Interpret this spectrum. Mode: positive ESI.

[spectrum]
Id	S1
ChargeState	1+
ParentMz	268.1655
136.0619 (2)
163.0866 (22) (C9H11N2O+)
209.0921 (100) (C10H13N2O3+)
268.1655 (14) (C13H22N3O3+ (precursor))
Result: Tentative composition C13H22N3O3+. This ion alone may not settle the call. tR 7.0 min.

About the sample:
Organism: Homo sapiens
Material: meconium
Method: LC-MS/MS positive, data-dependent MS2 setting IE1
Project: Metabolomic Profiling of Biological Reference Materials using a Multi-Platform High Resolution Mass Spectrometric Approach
